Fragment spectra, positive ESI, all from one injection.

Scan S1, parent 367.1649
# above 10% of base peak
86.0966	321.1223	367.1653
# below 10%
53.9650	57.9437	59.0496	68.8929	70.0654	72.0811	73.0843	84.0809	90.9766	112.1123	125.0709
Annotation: Likely formula C21H22N2O4 ([M+H]+, ion C21H23N2O4+). Elutes at 126 s.
Assigned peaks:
59.0496 C3H7O+
70.0654 C4H8N+
72.0811 C4H10N+
84.0809 C5H10N+
86.0966 C5H12N+
112.1123 C7H14N+
125.0709 C6H9N2O+
321.1223 C19H17N2O3+ (C2H6O lost)
367.1653 C21H23N2O4+ precursor

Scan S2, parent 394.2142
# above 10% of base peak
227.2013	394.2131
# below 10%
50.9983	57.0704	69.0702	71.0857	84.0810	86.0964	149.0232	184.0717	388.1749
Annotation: Formula candidates: C20H32N3O3S+, score 0.10. Fragments with one fitting formula: 86.0964 C5H12N+, 84.0810 C5H10N+, 71.0857 C5H11+, 69.0702 C5H9+, 57.0704 C4H9+. Elutes at 143 s.

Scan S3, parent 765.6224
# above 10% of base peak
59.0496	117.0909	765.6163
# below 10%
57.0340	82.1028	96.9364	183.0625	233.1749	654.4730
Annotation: [M+Na]+ of C44H86O8; a weak lead is CCCCCCCCCCCCCCCCCC(=O)OCCOCCOCCOCCOCCOC(=O)CCCCCCCCCCCCCCC or something close to it. Another ion of the same compound would help confirm this. Elutes at 165 s.
Assigned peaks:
57.0340 C3H5O+
59.0496 C3H7O+
117.0909 C6H13O2+
183.0625 C7H12NaO4+
233.1749 C12H25O4+
765.6163 C44H86NaO8+ precursor

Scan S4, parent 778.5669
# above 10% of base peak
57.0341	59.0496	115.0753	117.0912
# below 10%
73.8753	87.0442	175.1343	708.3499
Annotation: Fragments with one fitting formula: 117.0912 C6H13O2+, 115.0753 C6H11O2+, 87.0442 C4H7O2+, 59.0496 C3H7O+, 57.0341 C3H5O+. Elutes at 241 s.

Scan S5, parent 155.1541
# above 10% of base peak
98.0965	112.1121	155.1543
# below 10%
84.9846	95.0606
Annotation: Likely formula C9H18N2 ([M+H]+, ion C9H19N2+). Elutes at 263 s.
Assigned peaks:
98.0965 C6H12N+ (C3H7N lost)
112.1121 C7H14N+ (C2H5N lost)
155.1543 C9H19N2+ precursor

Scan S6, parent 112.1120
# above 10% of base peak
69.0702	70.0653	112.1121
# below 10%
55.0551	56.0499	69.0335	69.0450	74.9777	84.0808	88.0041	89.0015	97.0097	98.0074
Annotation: Best ion formula, uncertain: C7H14N+. The call may need more than this one scan. Elutes at 324 s.
Assigned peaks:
55.0551 C4H7+ (C3H7N lost)
56.0499 C3H6N+ (C4H8 lost)
69.0702 C5H9+ (C2H5N lost)
70.0653 C4H8N+ (C3H6 lost)
84.0808 C5H10N+ (C2H4 lost)
112.1121 C7H14N+ precursor

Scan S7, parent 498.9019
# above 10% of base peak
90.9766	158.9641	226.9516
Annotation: Probably not a sample metabolite as such: salt cluster ion, C7H3O10F6Na6+. Elutes at 350 s.

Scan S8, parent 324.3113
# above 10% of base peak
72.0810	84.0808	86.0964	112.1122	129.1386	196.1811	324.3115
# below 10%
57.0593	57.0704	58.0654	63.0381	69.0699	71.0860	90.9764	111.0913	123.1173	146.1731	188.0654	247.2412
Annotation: Fragments with one fitting formula: 129.1386 C7H17N2+, 123.1173 C9H15+, 112.1122 C7H14N+, 111.0913 C6H11N2+, 86.0964 C5H12N+, 84.0808 C5H10N+, 72.0810 C4H10N+, 71.0860 C5H11+, 69.0699 C5H9+, 58.0654 C3H8N+, 57.0704 C4H9+. Elutes at 357 s.

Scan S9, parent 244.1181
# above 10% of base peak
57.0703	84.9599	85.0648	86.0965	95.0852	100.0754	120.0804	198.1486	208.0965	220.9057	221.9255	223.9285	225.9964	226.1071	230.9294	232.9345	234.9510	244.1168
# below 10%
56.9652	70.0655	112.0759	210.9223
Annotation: Precursor loses H2O to 226.1071, 2 H2O to 208.0965. Fragments with one fitting formula: 120.0804 C8H10N+, 112.0759 C6H10NO+, 95.0852 C7H11+, 86.0965 C5H12N+, 85.0648 C5H9O+, 70.0655 C4H8N+, 57.0703 C4H9+. Elutes at 411 s.

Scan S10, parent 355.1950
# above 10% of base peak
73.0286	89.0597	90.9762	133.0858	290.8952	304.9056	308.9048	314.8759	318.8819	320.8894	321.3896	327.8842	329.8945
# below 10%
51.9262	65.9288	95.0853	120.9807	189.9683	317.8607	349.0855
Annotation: Likely formula C15H30O9 ([M+H]+, ion C15H31O9+). Elutes at 439 s.

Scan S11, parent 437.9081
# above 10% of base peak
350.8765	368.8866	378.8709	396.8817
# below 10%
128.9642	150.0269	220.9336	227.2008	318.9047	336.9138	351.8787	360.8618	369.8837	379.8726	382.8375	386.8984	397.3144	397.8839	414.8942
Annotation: Likely inorganic or metal-containing ion. Elutes at 487 s.

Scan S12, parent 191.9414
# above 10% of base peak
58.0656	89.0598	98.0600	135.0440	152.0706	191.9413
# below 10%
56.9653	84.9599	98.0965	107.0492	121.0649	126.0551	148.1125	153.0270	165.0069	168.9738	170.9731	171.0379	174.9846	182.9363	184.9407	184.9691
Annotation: No annotation. Elutes at 520 s.

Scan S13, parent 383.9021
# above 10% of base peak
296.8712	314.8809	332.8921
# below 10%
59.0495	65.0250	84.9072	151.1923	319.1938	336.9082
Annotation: Likely inorganic or metal-containing ion. Elutes at 555 s.

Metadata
Mass spectrometer: Q Exactive
Study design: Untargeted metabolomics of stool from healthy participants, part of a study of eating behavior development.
Run type: blank
Method: C18 RP-UHPLC, Q Exactive, positive mode
Data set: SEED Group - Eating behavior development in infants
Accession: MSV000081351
